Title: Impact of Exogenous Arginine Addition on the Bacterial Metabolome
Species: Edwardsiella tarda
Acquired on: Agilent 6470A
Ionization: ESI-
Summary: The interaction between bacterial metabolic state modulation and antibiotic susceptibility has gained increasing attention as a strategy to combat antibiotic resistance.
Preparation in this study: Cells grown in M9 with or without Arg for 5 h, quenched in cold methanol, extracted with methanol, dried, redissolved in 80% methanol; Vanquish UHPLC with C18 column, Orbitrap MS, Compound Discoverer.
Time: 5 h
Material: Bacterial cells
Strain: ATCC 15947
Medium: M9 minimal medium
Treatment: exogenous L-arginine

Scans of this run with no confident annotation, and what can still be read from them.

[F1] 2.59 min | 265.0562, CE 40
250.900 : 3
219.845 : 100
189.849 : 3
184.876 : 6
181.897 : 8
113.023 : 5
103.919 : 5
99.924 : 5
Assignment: Likely inorganic or metal-containing ion.

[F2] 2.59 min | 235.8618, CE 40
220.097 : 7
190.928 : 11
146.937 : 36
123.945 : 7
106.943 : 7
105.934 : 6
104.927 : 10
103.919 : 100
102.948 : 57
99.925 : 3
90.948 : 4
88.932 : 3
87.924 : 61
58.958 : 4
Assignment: Likely inorganic or metal-containing ion. The spectrum may be mixed.

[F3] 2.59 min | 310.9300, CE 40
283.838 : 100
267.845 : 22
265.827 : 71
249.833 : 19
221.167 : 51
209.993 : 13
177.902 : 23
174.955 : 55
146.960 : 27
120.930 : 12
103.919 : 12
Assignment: Likely inorganic or metal-containing ion.

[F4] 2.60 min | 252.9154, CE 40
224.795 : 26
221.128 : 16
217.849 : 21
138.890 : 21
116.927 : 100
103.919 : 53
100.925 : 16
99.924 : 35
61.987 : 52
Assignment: Likely inorganic or metal-containing ion. The spectrum may be mixed.

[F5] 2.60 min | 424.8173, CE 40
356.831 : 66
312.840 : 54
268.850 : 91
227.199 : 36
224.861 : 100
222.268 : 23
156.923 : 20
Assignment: Likely inorganic or metal-containing ion.

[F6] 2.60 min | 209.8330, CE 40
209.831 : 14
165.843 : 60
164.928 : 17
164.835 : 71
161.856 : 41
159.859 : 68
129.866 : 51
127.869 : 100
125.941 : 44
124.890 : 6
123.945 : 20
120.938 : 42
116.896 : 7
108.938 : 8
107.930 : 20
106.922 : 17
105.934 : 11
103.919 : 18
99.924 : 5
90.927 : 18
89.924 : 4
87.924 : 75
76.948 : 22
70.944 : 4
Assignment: Likely inorganic or metal-containing ion.

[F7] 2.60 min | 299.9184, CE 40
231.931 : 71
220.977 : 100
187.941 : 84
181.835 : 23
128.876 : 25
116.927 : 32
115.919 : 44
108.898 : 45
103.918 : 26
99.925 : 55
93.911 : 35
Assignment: Likely inorganic or metal-containing ion.

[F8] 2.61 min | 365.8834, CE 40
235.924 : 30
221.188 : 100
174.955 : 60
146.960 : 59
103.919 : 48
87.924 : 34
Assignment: Likely inorganic or metal-containing ion.

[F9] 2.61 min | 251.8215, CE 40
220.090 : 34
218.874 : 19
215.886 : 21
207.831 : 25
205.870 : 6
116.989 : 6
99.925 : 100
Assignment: Likely inorganic or metal-containing ion. The spectrum may be mixed.

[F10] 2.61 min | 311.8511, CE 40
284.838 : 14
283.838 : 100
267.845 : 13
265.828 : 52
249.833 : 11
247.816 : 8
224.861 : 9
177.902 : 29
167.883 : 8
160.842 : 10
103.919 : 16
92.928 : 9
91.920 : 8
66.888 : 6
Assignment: Likely inorganic or metal-containing ion. The spectrum may be mixed.

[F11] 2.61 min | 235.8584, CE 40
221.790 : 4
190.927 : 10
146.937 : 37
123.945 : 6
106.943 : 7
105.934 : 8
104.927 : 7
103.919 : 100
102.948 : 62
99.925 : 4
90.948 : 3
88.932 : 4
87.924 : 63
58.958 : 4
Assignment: Likely inorganic or metal-containing ion. The spectrum may be mixed.

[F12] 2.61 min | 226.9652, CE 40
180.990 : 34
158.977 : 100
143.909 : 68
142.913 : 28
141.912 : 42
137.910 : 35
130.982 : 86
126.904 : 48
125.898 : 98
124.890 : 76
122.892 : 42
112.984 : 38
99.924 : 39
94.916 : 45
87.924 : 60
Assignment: Likely inorganic or metal-containing ion. The spectrum may be mixed.

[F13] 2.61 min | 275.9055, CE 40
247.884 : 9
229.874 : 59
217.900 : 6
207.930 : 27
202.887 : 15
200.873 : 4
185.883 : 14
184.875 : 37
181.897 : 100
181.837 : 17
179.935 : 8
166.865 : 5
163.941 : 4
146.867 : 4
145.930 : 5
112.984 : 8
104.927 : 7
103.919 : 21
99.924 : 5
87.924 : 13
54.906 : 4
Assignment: Likely inorganic or metal-containing ion. The spectrum may be mixed.

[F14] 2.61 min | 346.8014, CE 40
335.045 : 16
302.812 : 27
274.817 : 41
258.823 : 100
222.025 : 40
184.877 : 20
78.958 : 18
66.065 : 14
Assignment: Likely inorganic or metal-containing ion.

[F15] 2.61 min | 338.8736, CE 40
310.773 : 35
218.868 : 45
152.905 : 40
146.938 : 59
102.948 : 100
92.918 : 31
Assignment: Likely inorganic or metal-containing ion. The spectrum may be mixed.

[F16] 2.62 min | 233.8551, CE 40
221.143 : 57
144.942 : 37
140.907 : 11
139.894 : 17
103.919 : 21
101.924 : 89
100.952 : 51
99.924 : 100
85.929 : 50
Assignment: Likely inorganic or metal-containing ion. The spectrum may be mixed.

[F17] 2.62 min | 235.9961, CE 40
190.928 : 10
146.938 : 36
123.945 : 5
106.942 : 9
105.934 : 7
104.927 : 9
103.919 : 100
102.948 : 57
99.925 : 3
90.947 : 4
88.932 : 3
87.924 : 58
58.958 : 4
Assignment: Likely inorganic or metal-containing ion. The spectrum may be mixed.

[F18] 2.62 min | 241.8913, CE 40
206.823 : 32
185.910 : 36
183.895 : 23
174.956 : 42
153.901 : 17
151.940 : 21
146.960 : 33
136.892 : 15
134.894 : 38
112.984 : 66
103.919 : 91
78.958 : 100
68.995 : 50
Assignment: Likely inorganic or metal-containing ion. The spectrum may be mixed.

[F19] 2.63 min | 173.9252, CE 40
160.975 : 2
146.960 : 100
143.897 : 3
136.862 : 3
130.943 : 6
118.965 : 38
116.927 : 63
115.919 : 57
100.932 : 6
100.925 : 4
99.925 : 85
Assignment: Likely inorganic or metal-containing ion.
